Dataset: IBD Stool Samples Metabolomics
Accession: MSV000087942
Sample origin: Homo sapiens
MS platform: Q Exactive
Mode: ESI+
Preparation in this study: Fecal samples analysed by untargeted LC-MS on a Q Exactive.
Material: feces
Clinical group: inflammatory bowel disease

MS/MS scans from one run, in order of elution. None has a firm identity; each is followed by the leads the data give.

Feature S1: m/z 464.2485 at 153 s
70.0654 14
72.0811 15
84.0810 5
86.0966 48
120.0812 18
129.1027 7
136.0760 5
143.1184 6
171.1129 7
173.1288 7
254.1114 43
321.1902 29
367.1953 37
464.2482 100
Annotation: C20H35N5NaO6+; most likely C20H35N5O6 as [M+Na]+. No structure assigned. Another ion of the same compound would help confirm this.
Peaks:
  464.2482 C20H35N5NaO6+ (precursor)
  367.1953 C15H28N4NaO5+ (C5H7NO lost)
  321.1902 C14H26N4NaO3+
  254.1114 C9H17N3NaO4+
  173.1288 C8H17N2O2+
  171.1129 C8H15N2O2+
  143.1184 C7H15N2O+
  136.0760 C8H10NO+
  129.1027 C6H13N2O+
  120.0812 C8H10N+
  86.0966 C5H12N+
  84.0810 C5H10N+
  72.0811 C4H10N+
  70.0654 C4H8N+

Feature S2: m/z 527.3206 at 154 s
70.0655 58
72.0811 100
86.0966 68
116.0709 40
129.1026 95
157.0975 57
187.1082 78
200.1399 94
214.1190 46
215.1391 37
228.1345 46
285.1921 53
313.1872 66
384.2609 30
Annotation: C24H43N6O7+; most likely C24H42N6O7 as [M+H]+. No structure assigned. A better scan would help confirm this.
Peaks:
  384.2609 C18H34N5O4+
  313.1872 C14H25N4O4+
  285.1921 C13H25N4O3+
  228.1345 C10H18N3O3+
  215.1391 C10H19N2O3+
  214.1190 C9H16N3O3+
  200.1399 C9H18N3O2+
  187.1082 C8H15N2O3+
  157.0975 C7H13N2O2+
  129.1026 C6H13N2O+
  116.0709 C5H10NO2+
  86.0966 C5H12N+
  72.0811 C4H10N+
  70.0655 C4H8N+

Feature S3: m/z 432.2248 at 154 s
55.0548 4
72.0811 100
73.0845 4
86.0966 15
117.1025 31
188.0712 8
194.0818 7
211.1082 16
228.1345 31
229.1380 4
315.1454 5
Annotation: [M+H]+ of C21H29N5O5; probably CC(C)C(N)C(=O)NC(CCC(N)=O)C(=O)NC(Cc1c[nH]c2ccccc12)C(=O)O or a near isomer. Class: Polypeptides.
Ranked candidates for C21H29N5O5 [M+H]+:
  CC(C)C(N)C(=O)NC(CCC(N)=O)C(=O)NC(Cc1c[nH]c2ccccc12)C(=O)O, p=0.72
  other, p=0.28
Peaks:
  315.1454 C16H19N4O3+
  228.1345 C10H18N3O3+
  211.1082 C10H15N2O3+
  194.0818 C10H12NO3+
  188.0712 C11H10NO2+
  117.1025 C5H13N2O+
  86.0966 C5H12N+
  72.0811 C4H10N+
  55.0548 C4H7+

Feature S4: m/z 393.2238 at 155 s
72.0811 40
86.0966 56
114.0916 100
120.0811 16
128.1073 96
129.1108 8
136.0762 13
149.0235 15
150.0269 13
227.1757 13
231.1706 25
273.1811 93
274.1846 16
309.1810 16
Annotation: C17H33N2O8+; most likely C17H32N2O8 as [M+H]+. No structure assigned. Class: Carboxylic acids and derivatives.
Peaks:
  309.1810 C16H25N2O4+ (CH8O4 lost)
  273.1811 C13H25N2O4+
  231.1706 C11H23N2O3+
  227.1757 C12H23N2O2+
  149.0235 C8H5O3+
  136.0762 C8H10NO+
  128.1073 C7H14NO+
  120.0811 C8H10N+
  114.0916 C6H12NO+
  86.0966 C5H12N+
  72.0811 C4H10N+

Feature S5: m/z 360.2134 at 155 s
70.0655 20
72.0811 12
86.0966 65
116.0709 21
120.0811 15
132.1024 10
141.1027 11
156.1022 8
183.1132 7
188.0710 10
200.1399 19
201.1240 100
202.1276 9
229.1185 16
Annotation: [M+H]+ of C16H29N3O6; a weak lead is Asp-Ile-Ile, CCC(C)C(NC(=O)C(NC(=O)C(N)CC(=O)O)C(C)CC)C(=O)O or something close to it.
Peaks:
  229.1185 C10H17N2O4+
  201.1240 C9H17N2O3+
  200.1399 C9H18N3O2+
  188.0710 C11H10NO2+
  183.1132 C9H15N2O2+
  156.1022 C8H14NO2+
  141.1027 C7H13N2O+
  132.1024 C6H14NO2+
  120.0811 C8H10N+
  116.0709 C5H10NO2+
  86.0966 C5H12N+
  72.0811 C4H10N+
  70.0655 C4H8N+

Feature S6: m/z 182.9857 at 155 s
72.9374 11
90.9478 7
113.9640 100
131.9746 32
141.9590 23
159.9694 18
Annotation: Likely inorganic or metal-containing ion.

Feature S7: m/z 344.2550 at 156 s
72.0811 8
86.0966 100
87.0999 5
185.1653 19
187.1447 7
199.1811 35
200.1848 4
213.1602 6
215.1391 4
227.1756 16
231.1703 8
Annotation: [M+H]+ of C17H33N3O4; a weak lead is Leu-Ile-Val, CCC(C)C(NC(=O)C(N)CC(C)C)C(=O)NC(C(=O)O)C(C)C or something close to it.
Ranked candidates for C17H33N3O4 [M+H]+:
  Leu-Leu-Val, CC(C)CC(N)C(=O)NC(CC(C)C)C(=O)NC(C(=O)O)C(C)C, p=0.05
  Ile-Leu-Val, CCC(C)C(N)C(=O)NC(CC(C)C)C(=O)NC(C(=O)O)C(C)C, p=0.03
  Leu-Ile-Val, CCC(C)C(NC(=O)C(N)CC(C)C)C(=O)NC(C(=O)O)C(C)C, p=0.03
  other, p=0.89
Peaks:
  231.1703 C11H23N2O3+
  227.1756 C12H23N2O2+
  215.1391 C10H19N2O3+
  213.1602 C11H21N2O2+
  199.1811 C11H23N2O+
  187.1447 C9H19N2O2+
  185.1653 C10H21N2O+
  86.0966 C5H12N+
  72.0811 C4H10N+

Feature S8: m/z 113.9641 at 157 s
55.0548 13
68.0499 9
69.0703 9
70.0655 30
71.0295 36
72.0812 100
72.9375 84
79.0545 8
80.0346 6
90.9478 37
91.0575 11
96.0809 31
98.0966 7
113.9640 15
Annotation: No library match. Formula: undetermined.

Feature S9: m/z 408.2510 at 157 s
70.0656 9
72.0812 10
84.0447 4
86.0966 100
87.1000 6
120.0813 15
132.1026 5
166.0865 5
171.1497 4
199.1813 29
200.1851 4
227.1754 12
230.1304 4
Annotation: [M+H]+ of C21H33N3O5; a weak lead is Leu-Ile-Tyr, CCC(C)C(NC(=O)C(N)CC(C)C)C(=O)NC(Cc1ccc(O)cc1)C(=O)O or something close to it. Class: Polypeptides.
Ranked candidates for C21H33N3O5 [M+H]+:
  Leu-Ile-Tyr, CCC(C)C(NC(=O)C(N)CC(C)C)C(=O)NC(Cc1ccc(O)cc1)C(=O)O, p=0.05
  Leu-Leu-Tyr, CC(C)CC(N)C(=O)NC(CC(C)C)C(=O)NC(Cc1ccc(O)cc1)C(=O)O, p=0.05
  Ile-Ile-Tyr, CCC(C)C(N)C(=O)NC(C(=O)NC(Cc1ccc(O)cc1)C(=O)O)C(C)CC, p=0.03
  Ile-Leu-Tyr, CCC(C)C(N)C(=O)NC(CC(C)C)C(=O)NC(Cc1ccc(O)cc1)C(=O)O, p=0.03
  other, p=0.84
Peaks:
  227.1754 C12H23N2O2+
  199.1813 C11H23N2O+
  171.1497 C9H19N2O+
  166.0865 C9H12NO2+
  132.1026 C6H14NO2+
  120.0813 C8H10N+
  86.0966 C5H12N+
  84.0447 C4H6NO+
  72.0812 C4H10N+
  70.0656 C4H8N+

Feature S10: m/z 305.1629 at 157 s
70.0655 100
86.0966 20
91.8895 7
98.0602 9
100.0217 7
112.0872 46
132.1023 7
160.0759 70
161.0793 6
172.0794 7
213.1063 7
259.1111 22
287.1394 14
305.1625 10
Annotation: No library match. Formula: undetermined. By mass alone: 132.1023 C6H14NO2+, 112.0872 C5H10N3+, 98.0602 C5H8NO+, 86.0966 C5H12N+, 70.0655 C4H8N+. Possible markers: 86.0966 (leucine or isoleucine immonium), 70.0655 (proline immonium).

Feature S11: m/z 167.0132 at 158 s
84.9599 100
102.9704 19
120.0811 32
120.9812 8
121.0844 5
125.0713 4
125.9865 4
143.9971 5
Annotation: Likely calcium adduct ion: CaC5H7N2O2+.

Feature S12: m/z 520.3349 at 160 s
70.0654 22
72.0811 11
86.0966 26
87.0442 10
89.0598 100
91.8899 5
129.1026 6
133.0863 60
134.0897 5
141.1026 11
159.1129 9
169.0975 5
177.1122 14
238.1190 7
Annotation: Tentative composition C22H50NO12+. Class: Organooxygen compounds.
Peaks:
  177.1122 C8H17O4+
  133.0863 C6H13O3+
  89.0598 C4H9O2+
  87.0442 C4H7O2+

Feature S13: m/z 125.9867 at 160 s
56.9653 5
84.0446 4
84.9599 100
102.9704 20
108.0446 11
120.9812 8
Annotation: Likely calcium adduct ion: CaC3H4NO2+.

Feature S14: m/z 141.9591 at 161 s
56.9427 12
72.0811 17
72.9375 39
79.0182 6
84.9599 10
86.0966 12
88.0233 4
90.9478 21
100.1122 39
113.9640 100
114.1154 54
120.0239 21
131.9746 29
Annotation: Likely inorganic or metal-containing ion.

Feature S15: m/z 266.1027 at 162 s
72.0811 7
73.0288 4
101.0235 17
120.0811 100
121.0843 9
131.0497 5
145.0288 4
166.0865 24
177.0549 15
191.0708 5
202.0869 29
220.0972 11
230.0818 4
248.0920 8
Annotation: Likely N-succinyl-phenylalanine, O=C(O)CCC(=O)NC(Cc1ccccc1)C(=O)O (C13H15NO5, [M+H]+). Class: Carboxylic acids and derivatives.
Ranked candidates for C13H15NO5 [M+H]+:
  N-succinyl-phenylalanine, O=C(O)CCC(=O)NC(Cc1ccccc1)C(=O)O, p=0.73
  other, p=0.27
Peaks:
  248.0920 C13H14NO4+ (H2O lost)
  230.0818 C13H12NO3+ (2 H2O lost)
  220.0972 C12H14NO3+ (CH2O2 lost)
  202.0869 C12H12NO2+ (CH2O2 + H2O lost)
  191.0708 C11H11O3+ (C2H5NO2 lost)
  177.0549 C10H9O3+ (C3H7NO2 lost)
  166.0865 C9H12NO2+ from *NC(Cc1ccccc1)C(=O)O
  145.0288 C9H5O2+
  131.0497 C9H7O+
  120.0811 C8H10N+ phenylalanine immonium
  101.0235 C4H5O3+ from *C(=O)CCC(=O)O
  73.0288 C3H5O2+
  72.0811 C4H10N+

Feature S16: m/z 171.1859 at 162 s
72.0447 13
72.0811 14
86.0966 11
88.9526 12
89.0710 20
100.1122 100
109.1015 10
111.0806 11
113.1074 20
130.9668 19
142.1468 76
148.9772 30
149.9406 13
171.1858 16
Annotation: C10H23N2+; most likely C10H22N2 as [M+H]+. No structure assigned.
Ranked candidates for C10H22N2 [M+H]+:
  N,N,N',N'-tetraethylethene-1,2-diamine, CCN(C=CN(CC)CC)CC, p=0.17
  other, p=0.83
Peaks:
  171.1858 C10H23N2+ (precursor)
  113.1074 C6H13N2+ (C4H10 lost)
  100.1122 C6H14N+ (C4H9N lost)
  86.0966 C5H12N+ (C5H11N lost)
  72.0811 C4H10N+ (C6H13N lost)

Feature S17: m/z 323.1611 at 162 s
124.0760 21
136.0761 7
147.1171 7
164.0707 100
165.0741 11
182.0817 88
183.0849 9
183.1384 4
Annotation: Tentative composition C16H23N2O5+.
Peaks:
  183.1384 C11H19O2+
  182.0817 C9H12NO3+
  164.0707 C9H10NO2+
  147.1171 C11H15+
  136.0761 C8H10NO+
  124.0760 C7H10NO+

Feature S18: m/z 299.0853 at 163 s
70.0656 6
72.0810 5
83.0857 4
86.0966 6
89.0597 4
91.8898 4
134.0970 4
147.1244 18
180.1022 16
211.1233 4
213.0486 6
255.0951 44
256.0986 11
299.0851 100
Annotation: Tentative composition C16H15N2O2S+. Another ion of the same compound would help confirm this.

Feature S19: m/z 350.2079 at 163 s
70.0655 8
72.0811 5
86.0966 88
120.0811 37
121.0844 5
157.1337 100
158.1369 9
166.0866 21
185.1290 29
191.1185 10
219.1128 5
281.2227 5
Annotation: [M+H]+ of C18H27N3O4; probably Ile-Ala-Phe, CCC(C)C(N)C(=O)NC(C)C(=O)NC(Cc1ccccc1)C(=O)O or a near isomer. Class: Polypeptides.
Ranked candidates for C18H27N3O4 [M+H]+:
  Ile-Ala-Phe, CCC(C)C(N)C(=O)NC(C)C(=O)NC(Cc1ccccc1)C(=O)O, p=0.71
  Leu-Ala-Phe, CC(C)CC(N)C(=O)NC(C)C(=O)NC(Cc1ccccc1)C(=O)O, p=0.06
  other, p=0.23
Peaks:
  219.1128 C12H15N2O2+
  191.1185 C11H15N2O+
  185.1290 C9H17N2O2+
  166.0866 C9H12NO2+
  157.1337 C8H17N2O+
  120.0811 C8H10N+
  86.0966 C5H12N+
  72.0811 C4H10N+
  70.0655 C4H8N+

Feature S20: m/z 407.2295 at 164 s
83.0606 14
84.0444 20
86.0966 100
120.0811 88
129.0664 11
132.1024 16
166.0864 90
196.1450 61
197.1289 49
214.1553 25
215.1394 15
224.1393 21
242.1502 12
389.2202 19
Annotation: [M+H]+ of C20H30N4O5; a weak lead is Gln-Ile-Phe, CCC(C)C(NC(=O)C(N)CCC(N)=O)C(=O)NC(Cc1ccccc1)C(=O)O or something close to it. Class: Polypeptides.
Ranked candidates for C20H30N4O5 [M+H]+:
  Gln-Ile-Phe, CCC(C)C(NC(=O)C(N)CCC(N)=O)C(=O)NC(Cc1ccccc1)C(=O)O, p=0.26
  Gln-Leu-Phe, CC(C)CC(NC(=O)C(N)CCC(N)=O)C(=O)NC(Cc1ccccc1)C(=O)O, p=0.08
  other, p=0.66
Peaks:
  389.2202 C20H29N4O4+ (H2O lost)
  242.1502 C11H20N3O3+
  224.1393 C11H18N3O2+
  215.1394 C10H19N2O3+
  214.1553 C10H20N3O2+
  197.1289 C10H17N2O2+
  196.1450 C10H18N3O+
  166.0864 C9H12NO2+
  132.1024 C6H14NO2+
  129.0664 C5H9N2O2+
  120.0811 C8H10N+
  86.0966 C5H12N+
  84.0444 C4H6NO+
  83.0606 C4H7N2+

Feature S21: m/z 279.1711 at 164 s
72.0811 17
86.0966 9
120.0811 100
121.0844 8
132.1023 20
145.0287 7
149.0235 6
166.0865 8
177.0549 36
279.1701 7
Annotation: [M+H]+ of C15H22N2O3; a weak lead is Phenylalanylisoleucine, CCC(C)C(NC(=O)C(N)Cc1ccccc1)C(=O)O or something close to it. Class: Carboxylic acids and derivatives.
Peaks:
  279.1701 C15H23N2O3+ (precursor)
  177.0549 C10H9O3+
  166.0865 C9H12NO2+
  149.0235 C8H5O3+
  145.0287 C9H5O2+
  132.1023 C6H14NO2+
  120.0811 C8H10N+
  86.0966 C5H12N+
  72.0811 C4H10N+

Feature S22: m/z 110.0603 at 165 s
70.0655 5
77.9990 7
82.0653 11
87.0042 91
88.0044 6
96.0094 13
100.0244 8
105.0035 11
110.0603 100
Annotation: Ion formula C6H8NO+; adduct and structure open. A better scan would help confirm this. Much of the strong signal is not assigned to this ion.

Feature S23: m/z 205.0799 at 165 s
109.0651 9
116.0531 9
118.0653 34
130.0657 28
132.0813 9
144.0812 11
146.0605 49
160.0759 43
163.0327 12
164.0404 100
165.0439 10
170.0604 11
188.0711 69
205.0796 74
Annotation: C11H13N2S+; most likely C11H12N2S as [M+H]+. No structure assigned.
Ranked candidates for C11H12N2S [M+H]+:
  1-methyl-2-prop-2-enylsulfanylbenzimidazole, C=CCSc1nc2ccccc2n1C, p=0.07
  6-methyl-2-prop-2-enylsulfanyl-1H-benzimidazole, C=CCSc1nc2ccc(C)cc2[nH]1, p=0.05
  6-methyl-3-prop-2-enyl-1,3-benzothiazol-2-imine, C=CCn1c(=N)sc2cc(C)ccc21, p=0.03
  other, p=0.85
Peaks:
  205.0796 C11H13N2S+ (precursor)
  164.0404 C8H8N2S+•
  163.0327 C8H7N2S+ (C3H6 lost)
  144.0812 C10H10N+ (CH3NS lost)
  132.0813 C9H10N+ (C2H3NS lost)
  130.0657 C9H8N+ (C2H5NS lost)
  118.0653 C8H8N+ (C3H5NS lost)
  116.0531 C5H10NS+ (C6H3N lost)

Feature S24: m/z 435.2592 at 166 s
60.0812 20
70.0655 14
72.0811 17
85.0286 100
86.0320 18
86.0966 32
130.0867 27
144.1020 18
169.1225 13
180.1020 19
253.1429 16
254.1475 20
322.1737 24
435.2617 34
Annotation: C20H36N4NaO5+; most likely C20H36N4O5 as [M+Na]+. No structure assigned. Class: Polypeptides. Another ion of the same compound would help confirm this.
Peaks:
  435.2617 C20H36N4NaO5+ (precursor)
  322.1737 C14H25N3NaO4+
  254.1475 C10H21N3NaO3+
  180.1020 C10H14NO2+
  169.1225 C10H17O2+
  144.1020 C7H14NO2+
  130.0867 C6H12NO2+
  86.0966 C5H12N+
  85.0286 C4H5O2+
  72.0811 C4H10N+
  70.0655 C4H8N+
  60.0812 C3H10N+

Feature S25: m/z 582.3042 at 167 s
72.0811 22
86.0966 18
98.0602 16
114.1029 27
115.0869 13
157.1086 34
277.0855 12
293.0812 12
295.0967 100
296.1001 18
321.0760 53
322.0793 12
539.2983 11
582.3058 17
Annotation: C29H40N7O6+; most likely C29H39N7O6 as [M+H]+. No structure assigned.
Ranked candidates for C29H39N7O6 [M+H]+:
  COc1cc(C2Oc3ccc(C=CC(=O)NCCCCNC(N)=O)cc3C2C(=O)NCCCCNC(=N)N)ccc1O (in silico), p=0.17
  other, p=0.83
Peaks:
  582.3058 C29H40N7O6+ (precursor)
  539.2983 C28H39N6O5+ (HNCO lost)
  321.0760 C19H13O5+
  295.0967 C18H15O4+
  293.0812 C18H13O4+
  157.1086 C6H13N4O+
  115.0869 C5H11N2O+
  114.1029 C5H12N3+
  98.0602 C5H8NO+
  86.0966 C5H12N+
  72.0811 C4H10N+

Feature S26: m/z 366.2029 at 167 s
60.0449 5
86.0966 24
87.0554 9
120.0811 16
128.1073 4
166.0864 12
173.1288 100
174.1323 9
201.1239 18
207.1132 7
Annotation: [M+H]+ of C18H27N3O5; a weak lead is Ser-Leu-Phe, CC(C)CC(NC(=O)C(N)CO)C(=O)NC(Cc1ccccc1)C(=O)O or something close to it. Class: Polypeptides.
Ranked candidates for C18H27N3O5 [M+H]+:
  Ser-Leu-Phe, CC(C)CC(NC(=O)C(N)CO)C(=O)NC(Cc1ccccc1)C(=O)O, p=0.26
  Ser-Ile-Phe, CCC(C)C(NC(=O)C(N)CO)C(=O)NC(Cc1ccccc1)C(=O)O, p=0.07
  other, p=0.67
Peaks:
  207.1132 C11H15N2O2+
  201.1239 C9H17N2O3+
  173.1288 C8H17N2O2+
  166.0864 C9H12NO2+
  128.1073 C7H14NO+
  120.0811 C8H10N+
  87.0554 C3H7N2O+
  86.0966 C5H12N+
  60.0449 C2H6NO+

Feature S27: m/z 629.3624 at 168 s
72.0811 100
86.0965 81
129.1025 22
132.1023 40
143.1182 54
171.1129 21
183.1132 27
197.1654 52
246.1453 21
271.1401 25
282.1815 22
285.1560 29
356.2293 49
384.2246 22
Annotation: Tentative composition C30H50N6NaO7+. Another ion of the same compound would help confirm this.
Peaks:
  384.2246 C17H30N5O5+
  356.2293 C16H30N5O4+
  285.1560 C12H21N4O4+
  282.1815 C14H24N3O3+
  271.1401 C11H19N4O4+
  246.1453 C10H20N3O4+
  197.1654 C11H21N2O+
  183.1132 C9H15N2O2+
  171.1129 C8H15N2O2+
  143.1182 C7H15N2O+
  132.1023 C6H14NO2+
  129.1025 C6H13N2O+
  86.0965 C5H12N+
  72.0811 C4H10N+

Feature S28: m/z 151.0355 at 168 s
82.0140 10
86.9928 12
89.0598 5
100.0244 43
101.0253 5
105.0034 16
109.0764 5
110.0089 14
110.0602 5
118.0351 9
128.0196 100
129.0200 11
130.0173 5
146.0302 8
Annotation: Likely magnesium adduct ion: MgC5H7N2O2+.

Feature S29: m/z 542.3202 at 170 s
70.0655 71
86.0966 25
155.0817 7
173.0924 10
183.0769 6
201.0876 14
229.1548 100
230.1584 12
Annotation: Tentative composition C25H44N5O8+.
Peaks:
  229.1548 C11H21N2O3+
  201.0876 C8H13N2O4+
  183.0769 C8H11N2O3+
  173.0924 C7H13N2O3+
  155.0817 C7H11N2O2+
  86.0966 C5H12N+
  70.0655 C4H8N+
